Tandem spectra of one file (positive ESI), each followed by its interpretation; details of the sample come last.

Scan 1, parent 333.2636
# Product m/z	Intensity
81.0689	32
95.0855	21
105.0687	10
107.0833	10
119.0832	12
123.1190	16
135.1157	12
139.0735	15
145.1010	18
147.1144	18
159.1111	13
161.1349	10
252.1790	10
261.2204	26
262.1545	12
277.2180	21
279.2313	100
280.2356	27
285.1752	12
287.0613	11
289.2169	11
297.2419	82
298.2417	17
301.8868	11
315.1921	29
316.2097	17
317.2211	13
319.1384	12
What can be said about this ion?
C18H37O5+; most likely C18H36O5 as [M+H]+. No structure assigned. Retention time: 4.8 min.

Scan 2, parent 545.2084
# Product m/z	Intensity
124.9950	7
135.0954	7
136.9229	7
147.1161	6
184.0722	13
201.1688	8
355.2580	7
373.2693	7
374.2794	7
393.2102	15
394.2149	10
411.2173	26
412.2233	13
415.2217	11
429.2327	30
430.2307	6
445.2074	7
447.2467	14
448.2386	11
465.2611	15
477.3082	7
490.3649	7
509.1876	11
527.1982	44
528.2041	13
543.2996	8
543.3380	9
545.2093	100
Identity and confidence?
Mass differences fit H2O to 527.1982, 2 H2O to 509.1876. Low-mass fragments fit 147.1161 C11H15+. Retention time: 4.7 min.

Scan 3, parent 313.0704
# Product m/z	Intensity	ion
180.0053	34
181.0075	6
195.0300	2
198.0159	11	C8H6O6+•
269.1933	3
280.0363	6
281.0383	1
295.0584	1
298.0476	6	C16H10O6+•
299.0536	1
313.0705	100	precursor
Identity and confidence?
Tentative composition C17H13O6+. A better scan would help confirm this. Retention time: 4.8 min.
Chance of each structure for C17H12O6 [M+H]+: Irisone A, COc1ccccc1-c1coc2cc3c(c(O)c2c1=O)OCO3 (8%); Betavulgarin, COc1c2c(cc3occ(-c4ccccc4O)c(=O)c13)OCO2 (7%); COc1ccc(-c2coc3cc(C(=O)O)cc(O)c3c2=O)cc1 (5%); COc1c2c(cc3c(=O)c(-c4ccc(O)cc4)coc13)OCO2 (3%); other (77%)

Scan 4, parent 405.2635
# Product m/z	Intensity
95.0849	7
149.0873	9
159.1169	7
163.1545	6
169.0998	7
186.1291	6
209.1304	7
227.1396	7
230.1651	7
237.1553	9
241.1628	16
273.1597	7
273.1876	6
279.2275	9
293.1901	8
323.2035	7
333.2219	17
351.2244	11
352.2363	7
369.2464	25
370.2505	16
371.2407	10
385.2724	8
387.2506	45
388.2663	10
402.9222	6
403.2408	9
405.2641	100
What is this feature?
C24H37O5+; most likely C24H36O5 as [M+H]+. No structure assigned. Retention time: 4.9 min.

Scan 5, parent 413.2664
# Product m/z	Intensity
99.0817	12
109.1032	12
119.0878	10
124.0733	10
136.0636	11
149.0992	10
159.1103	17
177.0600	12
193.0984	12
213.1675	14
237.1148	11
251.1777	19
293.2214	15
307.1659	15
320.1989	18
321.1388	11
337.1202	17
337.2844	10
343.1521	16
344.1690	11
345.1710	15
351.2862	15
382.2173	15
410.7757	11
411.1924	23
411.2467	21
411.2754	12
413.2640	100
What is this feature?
Tentative composition C24H38NaO4+. A better scan would help confirm this. Retention time: 4.9 min.

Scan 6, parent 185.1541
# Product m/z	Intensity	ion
83.0845	13
84.0893	6
93.0697	12	C7H9+ (loss of C4H12O2)
95.0853	8	C7H11+ (loss of C4H10O2)
97.0609	16
97.0984	7
101.0689	9
109.1015	10	C8H13+ (loss of C3H8O2)
111.0770	9
114.9700	7
121.0946	9
123.1230	10
125.1291	11
129.0988	8
139.1097	7
145.9033	7
147.1165	7
149.1307	21
157.1053	6
163.9370	10
167.1431	100	C11H19O+ (loss of H2O)
168.1501	9
171.1071	9
185.1547	50	precursor
Which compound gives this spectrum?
C11H21O2+; most likely C11H20O2 as [M+H]+. No structure assigned. Likely class: Lactones. Retention time: 4.7 min.
Chance of each structure for C11H20O2 [M+H]+: delta-Undecalactone, CCCCCCC1CCCC(=O)O1 (21%); 9-Methyldecano-4-lactone, CC(C)CCCCC1CCC(=O)O1 (5%); 5-(2-methylhexan-2-yl)oxolan-2-one, CCCCC(C)(C)C1CCC(=O)O1 (4%); other (70%)

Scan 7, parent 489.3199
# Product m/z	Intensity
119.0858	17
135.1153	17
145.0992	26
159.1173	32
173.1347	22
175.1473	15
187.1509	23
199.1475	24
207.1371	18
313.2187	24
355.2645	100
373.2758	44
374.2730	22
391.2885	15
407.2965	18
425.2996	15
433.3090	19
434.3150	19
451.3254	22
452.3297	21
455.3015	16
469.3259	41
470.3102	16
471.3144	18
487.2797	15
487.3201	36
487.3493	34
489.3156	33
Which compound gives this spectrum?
Tentative composition C29H45O6+. Some main peaks are unassigned, so the spectrum may be mixed. Retention time: 4.9 min.

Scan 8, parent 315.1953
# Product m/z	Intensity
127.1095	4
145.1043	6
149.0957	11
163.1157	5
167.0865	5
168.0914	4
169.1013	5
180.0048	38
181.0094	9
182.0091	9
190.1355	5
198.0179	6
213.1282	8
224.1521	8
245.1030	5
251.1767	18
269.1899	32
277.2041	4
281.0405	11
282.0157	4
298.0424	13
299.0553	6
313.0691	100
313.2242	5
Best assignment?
Tentative composition C20H27O3+. Some main peaks are unassigned, so the spectrum may be mixed. Retention time: 4.8 min.

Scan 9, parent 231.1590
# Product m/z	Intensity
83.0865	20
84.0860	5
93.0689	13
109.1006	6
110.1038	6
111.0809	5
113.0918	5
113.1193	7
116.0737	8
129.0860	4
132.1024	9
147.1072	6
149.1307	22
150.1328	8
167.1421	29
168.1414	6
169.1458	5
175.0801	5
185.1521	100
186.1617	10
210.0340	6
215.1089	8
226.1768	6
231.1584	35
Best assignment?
C12H23O4+; most likely C12H22O4 as [M+H]+. No structure assigned. Retention time: 4.7 min.

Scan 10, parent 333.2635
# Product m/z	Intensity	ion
81.0687	13
107.0845	4	C8H11+
109.1016	7	C8H13+
121.1012	6	C9H13+
135.1177	11	C10H15+
137.1338	5
145.1006	6	C11H13+
179.1414	4
261.2222	14	C18H29O+ (loss of H8O4)
262.2249	6
269.1802	5
279.2318	100	C18H31O2+ (loss of 3 H2O)
280.2364	20
285.1889	5
297.2433	57	C18H33O3+ (loss of 2 H2O)
298.2445	14
299.2420	4
315.1961	10
316.1894	6
333.2649	7	precursor
Which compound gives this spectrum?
Composition C18H37O5+; not identified further. A better scan would help confirm this. Retention time: 4.7 min.
Chance of each structure for C18H36O5 [M+H]+: Isophloionolic acid, O=C(O)CCCCCCCC(O)C(O)CCCCCCCCO (12%); 9,10,13-trihydroxystearic acid, CCCCCC(O)CCC(O)C(O)CCCCCCCC(=O)O (4%); 9,10,12-trihydroxyoctadecanoic acid, CCCCCCC(O)CC(O)C(O)CCCCCCCC(=O)O (4%); other (80%)

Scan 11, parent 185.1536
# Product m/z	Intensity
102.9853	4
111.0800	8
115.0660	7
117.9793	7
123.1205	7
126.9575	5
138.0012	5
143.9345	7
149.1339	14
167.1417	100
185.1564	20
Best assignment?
Composition C11H21O2+; not identified further. Retention time: 4.8 min.

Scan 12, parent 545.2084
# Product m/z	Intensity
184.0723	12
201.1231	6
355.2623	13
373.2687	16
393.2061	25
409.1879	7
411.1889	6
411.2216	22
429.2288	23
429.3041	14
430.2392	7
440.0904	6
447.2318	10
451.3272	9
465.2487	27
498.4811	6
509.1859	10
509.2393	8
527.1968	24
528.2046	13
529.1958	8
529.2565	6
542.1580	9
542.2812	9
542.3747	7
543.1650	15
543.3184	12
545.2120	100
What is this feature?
Mass differences fit H2O to 527.1968, 2 H2O to 509.1859, H3PO4 to 447.2318. Retention time: 4.7 min.

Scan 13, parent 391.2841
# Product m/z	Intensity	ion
81.0687	6
95.0845	5	C7H11+
133.1069	5
145.1022	6
147.1163	6	C11H15+
149.0247	8
149.1339	5
157.1016	5	C12H13+
159.1163	11	C12H15+
161.1309	6
167.0351	6
193.1190	5
227.1808	7
245.1507	6
247.1715	6
309.2563	10	C23H33+ (loss of CH6O4)
310.2598	7
337.2500	14
353.2398	10
355.2635	100	C24H35O2+ (loss of 2 H2O)
356.2675	37
357.2607	5
371.2587	19
372.2604	8
373.2731	81	C24H37O3+ (loss of H2O)
374.2784	14
389.2663	9
391.2823	58	precursor
Annotation?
Composition C24H39O4+; not identified further. A better scan would help confirm this. Retention time: 4.7 min.

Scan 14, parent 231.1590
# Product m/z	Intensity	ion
79.0571	4
83.0837	10
93.0673	6
97.1022	4
121.1009	6	C9H13+
125.0962	8	C8H13O+
149.1341	58
167.1436	100	C11H19O+ (loss of CH2O2 + H2O)
168.1516	8
177.1305	4
185.1541	86	C11H21O2+ (loss of CH2O2)
186.1564	6
189.0769	8
190.0843	5
204.1033	4
213.1466	8
231.1582	40	precursor
Best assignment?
C12H23O4+; most likely C12H22O4 as [M+H]+. No structure assigned. A better scan would help confirm this. Retention time: 4.7 min.

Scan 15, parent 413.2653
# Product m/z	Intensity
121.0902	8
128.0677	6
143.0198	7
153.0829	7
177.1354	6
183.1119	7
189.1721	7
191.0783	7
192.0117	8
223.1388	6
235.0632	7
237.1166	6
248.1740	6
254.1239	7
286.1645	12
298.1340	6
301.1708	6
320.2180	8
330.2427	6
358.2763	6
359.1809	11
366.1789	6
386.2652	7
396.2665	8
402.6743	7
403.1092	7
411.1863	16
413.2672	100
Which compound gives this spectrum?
Tentative composition C24H38NaO4+. A better scan would help confirm this. Retention time: 4.7 min.

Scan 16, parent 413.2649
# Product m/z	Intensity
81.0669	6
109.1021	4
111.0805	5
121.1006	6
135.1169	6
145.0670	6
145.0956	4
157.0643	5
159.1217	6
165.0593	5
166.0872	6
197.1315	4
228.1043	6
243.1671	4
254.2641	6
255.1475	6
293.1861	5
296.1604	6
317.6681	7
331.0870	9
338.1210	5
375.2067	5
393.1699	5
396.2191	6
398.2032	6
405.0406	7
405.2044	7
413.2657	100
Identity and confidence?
Tentative composition C24H38NaO4+. A better scan would help confirm this. Retention time: 4.7 min.

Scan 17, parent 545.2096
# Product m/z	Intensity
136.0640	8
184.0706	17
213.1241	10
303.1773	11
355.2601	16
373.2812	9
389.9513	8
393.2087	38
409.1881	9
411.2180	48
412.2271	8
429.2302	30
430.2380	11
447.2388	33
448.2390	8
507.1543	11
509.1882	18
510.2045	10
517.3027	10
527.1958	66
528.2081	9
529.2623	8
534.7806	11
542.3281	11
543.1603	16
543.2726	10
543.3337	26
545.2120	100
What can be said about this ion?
Mass differences fit 2 H2O to 509.1882. Retention time: 4.7 min.

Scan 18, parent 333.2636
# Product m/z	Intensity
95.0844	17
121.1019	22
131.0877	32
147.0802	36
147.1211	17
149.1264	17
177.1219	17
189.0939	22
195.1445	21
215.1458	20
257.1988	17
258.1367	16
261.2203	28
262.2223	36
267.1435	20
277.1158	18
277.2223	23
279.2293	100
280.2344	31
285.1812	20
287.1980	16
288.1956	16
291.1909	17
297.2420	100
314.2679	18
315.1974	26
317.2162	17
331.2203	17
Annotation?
Composition C18H37O5+; not identified further. Some main peaks are unassigned, so the spectrum may be mixed. Retention time: 4.8 min.

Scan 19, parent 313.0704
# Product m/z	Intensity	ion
180.0055	25
181.0123	3	C8H5O5+
198.0154	6	C8H6O6+•
269.1862	4
275.1987	1
277.2131	1
280.0364	3
281.0401	2
295.2249	1
297.1808	1
298.0491	5
300.1756	1
311.1858	1
313.0701	100	precursor
What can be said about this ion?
Tentative composition C17H13O6+. A better scan would help confirm this. Retention time: 4.8 min.
Chance of each structure for C17H12O6 [M+H]+: Irisone A, COc1ccccc1-c1coc2cc3c(c(O)c2c1=O)OCO3 (8%); Betavulgarin, COc1c2c(cc3occ(-c4ccccc4O)c(=O)c13)OCO2 (7%); COc1ccc(-c2coc3cc(C(=O)O)cc(O)c3c2=O)cc1 (5%); COc1c2c(cc3c(=O)c(-c4ccc(O)cc4)coc13)OCO2 (3%); other (77%)

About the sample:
Sample origin: Mus musculus
Instrument: maXis
Study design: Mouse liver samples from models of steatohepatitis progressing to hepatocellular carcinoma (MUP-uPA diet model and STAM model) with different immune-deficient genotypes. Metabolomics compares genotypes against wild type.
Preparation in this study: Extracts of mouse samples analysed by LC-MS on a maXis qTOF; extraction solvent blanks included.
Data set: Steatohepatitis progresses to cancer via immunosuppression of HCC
Keywords: HCC, NAFLD, NASH
Repository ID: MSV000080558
